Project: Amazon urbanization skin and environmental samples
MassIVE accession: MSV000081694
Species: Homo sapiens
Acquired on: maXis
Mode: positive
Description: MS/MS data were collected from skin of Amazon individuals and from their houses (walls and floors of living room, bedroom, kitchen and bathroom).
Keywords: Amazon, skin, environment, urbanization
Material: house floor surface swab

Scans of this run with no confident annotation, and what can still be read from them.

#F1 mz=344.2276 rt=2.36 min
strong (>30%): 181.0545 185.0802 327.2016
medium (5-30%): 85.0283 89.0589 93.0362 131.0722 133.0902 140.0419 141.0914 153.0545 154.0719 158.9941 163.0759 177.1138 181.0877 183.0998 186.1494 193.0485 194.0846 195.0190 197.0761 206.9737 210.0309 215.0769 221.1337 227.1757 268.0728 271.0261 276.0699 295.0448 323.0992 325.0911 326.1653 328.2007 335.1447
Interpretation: Mass differences fit NH3 to 327.2016. Best ion formula, uncertain: C14H34NO8+. The call may need more than this one scan.

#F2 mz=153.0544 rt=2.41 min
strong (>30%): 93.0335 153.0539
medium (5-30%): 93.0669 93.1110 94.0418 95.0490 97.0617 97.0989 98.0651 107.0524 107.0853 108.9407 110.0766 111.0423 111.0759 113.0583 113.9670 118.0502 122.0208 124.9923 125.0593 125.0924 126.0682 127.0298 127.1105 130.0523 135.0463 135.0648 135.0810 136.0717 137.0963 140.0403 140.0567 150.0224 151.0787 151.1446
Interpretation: Mass differences fit CO to 125.0593, C2H4O2 to 93.0335. Assigned ions: 125.0593 C7H9O2+, 93.0335 C6H5O+. Composition C8H9O3+; not identified further. Some main peaks are unassigned, so the spectrum may be mixed.

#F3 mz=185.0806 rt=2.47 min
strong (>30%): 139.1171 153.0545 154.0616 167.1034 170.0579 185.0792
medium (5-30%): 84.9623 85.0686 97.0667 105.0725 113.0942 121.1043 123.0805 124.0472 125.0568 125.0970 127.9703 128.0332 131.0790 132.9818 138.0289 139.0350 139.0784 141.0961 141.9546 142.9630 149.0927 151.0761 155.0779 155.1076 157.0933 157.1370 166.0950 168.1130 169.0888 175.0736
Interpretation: Mass differences fit CH4O to 153.0545. Low-mass fragments fit 125.0970 C8H13O+. No confident formula. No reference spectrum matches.

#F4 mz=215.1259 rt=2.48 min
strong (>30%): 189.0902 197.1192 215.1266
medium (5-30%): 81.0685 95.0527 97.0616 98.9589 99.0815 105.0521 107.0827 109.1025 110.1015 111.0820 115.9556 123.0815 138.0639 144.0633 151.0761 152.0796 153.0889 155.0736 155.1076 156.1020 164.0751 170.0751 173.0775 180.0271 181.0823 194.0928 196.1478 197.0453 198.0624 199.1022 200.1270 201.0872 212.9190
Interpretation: No confident formula. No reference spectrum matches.

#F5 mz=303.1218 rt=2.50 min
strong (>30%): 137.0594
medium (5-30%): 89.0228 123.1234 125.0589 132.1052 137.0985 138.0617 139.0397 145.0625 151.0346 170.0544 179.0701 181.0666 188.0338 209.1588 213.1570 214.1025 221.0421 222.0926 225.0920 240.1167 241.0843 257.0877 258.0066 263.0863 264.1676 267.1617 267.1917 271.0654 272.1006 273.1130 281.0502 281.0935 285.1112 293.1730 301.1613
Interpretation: Composition C17H19O5+; not identified further. A better scan would help confirm this. Estimated probability 0.93.

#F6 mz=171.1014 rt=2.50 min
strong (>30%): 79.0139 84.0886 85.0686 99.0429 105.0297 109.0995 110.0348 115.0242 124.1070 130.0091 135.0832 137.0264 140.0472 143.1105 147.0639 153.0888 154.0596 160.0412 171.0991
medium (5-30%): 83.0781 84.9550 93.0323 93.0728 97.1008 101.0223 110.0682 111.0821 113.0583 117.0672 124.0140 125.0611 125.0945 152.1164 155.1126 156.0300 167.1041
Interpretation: Mass differences fit C2H2O3 to 97.1008. Low-mass fragments fit 97.1008 C7H13+. No confident formula. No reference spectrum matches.

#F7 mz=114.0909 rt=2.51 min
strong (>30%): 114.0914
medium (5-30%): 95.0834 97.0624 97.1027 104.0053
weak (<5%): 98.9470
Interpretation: Composition C6H12NO+; not identified further. A better scan would help confirm this.

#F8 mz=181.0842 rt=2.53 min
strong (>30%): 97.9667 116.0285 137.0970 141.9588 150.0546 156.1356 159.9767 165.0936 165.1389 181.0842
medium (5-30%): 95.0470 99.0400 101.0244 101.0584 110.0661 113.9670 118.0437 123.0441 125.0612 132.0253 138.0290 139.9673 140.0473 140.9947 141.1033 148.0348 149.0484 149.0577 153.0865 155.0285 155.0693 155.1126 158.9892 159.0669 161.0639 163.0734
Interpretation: Mass differences fit H2O to 163.0734, CH4O to 149.0577. Low-mass fragments fit 138.0290 C5H4N3O2+. No confident formula. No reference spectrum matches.

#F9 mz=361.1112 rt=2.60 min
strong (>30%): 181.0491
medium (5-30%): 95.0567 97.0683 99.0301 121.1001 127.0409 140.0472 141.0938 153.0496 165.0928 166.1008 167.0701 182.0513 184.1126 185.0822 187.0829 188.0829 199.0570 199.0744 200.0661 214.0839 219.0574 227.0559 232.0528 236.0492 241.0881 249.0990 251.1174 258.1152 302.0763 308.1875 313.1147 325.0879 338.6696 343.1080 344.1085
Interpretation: Mass differences fit C6H10O5 to 199.0570, C6H12O6 to 181.0491. No confident formula. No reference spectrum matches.

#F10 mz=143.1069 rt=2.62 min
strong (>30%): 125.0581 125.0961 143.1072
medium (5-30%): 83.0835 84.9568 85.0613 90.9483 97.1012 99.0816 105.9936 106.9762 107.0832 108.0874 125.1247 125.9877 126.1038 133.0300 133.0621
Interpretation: Mass differences fit H2O to 125.0961, CH2O2 to 97.1012. Fragments: 125.0961 C8H13O+, 99.0816 C6H11O+, 97.1012 C7H13+. Likely formula C8H14O2 ([M+H]+, ion C8H15O2+).

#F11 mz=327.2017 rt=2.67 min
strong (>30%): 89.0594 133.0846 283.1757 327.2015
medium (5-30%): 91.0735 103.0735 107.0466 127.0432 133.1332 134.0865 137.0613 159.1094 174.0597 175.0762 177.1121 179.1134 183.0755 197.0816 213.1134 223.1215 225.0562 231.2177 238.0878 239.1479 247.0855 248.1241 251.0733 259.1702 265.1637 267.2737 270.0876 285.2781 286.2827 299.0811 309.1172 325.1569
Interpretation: Peaks explained: 283.1757 C12H27O7+, 89.0594 C4H9O2+. [M+H]+ of C14H30O8; best candidate, uncertain: heptaethylene glycol, OCCOCCOCCOCCOCCOCCOCCO. Some main peaks are unassigned, so the spectrum may be mixed.

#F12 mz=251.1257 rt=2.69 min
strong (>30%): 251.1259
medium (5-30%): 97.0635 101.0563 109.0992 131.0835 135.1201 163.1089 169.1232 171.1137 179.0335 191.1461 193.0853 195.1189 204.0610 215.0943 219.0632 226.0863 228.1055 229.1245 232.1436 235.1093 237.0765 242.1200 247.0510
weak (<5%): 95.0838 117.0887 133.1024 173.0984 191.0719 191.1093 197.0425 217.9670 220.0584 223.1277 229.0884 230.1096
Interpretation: Peaks explained: 169.1232 C10H17O2+, 163.1089 C9H16NaO+. Best ion formula, uncertain: C12H20NaO4+.

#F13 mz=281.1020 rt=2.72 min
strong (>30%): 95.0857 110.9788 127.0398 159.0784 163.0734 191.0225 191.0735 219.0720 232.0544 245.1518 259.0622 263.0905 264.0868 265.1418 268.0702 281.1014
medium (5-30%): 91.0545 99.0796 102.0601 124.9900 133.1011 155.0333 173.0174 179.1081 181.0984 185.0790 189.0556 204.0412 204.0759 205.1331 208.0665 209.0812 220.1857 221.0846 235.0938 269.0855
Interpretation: Mass differences fit H2O to 263.0905. Low-mass fragments fit 133.1011 C10H13+, 127.0398 C6H7O3+, 95.0857 C7H11+, 91.0545 C7H7+. No confident formula. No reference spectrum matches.

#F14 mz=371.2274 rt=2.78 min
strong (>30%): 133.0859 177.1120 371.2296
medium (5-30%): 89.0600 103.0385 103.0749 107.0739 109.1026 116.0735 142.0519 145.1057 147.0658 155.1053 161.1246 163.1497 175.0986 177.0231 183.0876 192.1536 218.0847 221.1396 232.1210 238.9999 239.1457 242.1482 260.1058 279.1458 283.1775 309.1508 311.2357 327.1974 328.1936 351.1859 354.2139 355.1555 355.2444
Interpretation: Fragment formulas: 177.1120 C8H17O4+, 133.0859 C6H13O3+. Composition C16H35O9+; not identified further.

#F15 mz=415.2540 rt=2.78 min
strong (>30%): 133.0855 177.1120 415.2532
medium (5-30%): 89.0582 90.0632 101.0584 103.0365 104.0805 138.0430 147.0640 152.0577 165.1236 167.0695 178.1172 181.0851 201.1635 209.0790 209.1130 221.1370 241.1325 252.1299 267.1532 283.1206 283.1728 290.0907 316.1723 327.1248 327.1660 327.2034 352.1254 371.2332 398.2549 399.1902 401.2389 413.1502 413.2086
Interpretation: Fragment formulas: 401.2389 C17H37O10+, 327.2034 C14H31O8+, 177.1120 C8H17O4+, 167.0695 C9H11O3+, 147.0640 C6H11O4+, 133.0855 C6H13O3+. Likely Nonaethylene glycol, OCCOCCOCCOCCOCCOCCOCCOCCOCCO (C18H38O10, [M+H]+).
